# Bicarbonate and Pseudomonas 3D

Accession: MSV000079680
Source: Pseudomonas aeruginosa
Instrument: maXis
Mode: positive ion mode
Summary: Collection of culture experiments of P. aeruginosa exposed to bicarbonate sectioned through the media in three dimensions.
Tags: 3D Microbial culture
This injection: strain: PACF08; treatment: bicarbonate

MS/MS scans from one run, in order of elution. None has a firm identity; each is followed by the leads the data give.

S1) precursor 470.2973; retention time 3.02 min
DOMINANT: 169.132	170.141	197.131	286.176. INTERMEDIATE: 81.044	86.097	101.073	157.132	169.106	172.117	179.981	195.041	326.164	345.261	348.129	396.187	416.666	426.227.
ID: Low-mass fragments fit 86.097 C5H12N+, 81.044 C4H5N2+. No formula scored well. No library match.

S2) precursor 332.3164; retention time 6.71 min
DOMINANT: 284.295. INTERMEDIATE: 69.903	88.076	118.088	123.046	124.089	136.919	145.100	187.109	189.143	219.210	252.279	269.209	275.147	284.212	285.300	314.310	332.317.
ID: Best ion formula, uncertain: C19H42NO3+.

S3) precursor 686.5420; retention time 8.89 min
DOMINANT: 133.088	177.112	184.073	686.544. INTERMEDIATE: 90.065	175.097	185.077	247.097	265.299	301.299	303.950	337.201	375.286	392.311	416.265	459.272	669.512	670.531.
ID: Precursor loses NH3 to 669.512. No formula scored well. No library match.

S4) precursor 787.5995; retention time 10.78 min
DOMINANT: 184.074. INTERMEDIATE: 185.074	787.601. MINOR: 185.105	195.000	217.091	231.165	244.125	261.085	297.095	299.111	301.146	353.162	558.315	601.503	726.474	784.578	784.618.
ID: Best ion formula, uncertain: C43H84N2O8P+. Likely class: Glycerophospholipids. (p = 0.74).
Assigned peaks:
- m/z 787.601 C43H84N2O8P+ precursor
- m/z 185.105 C5H18N2O3P+
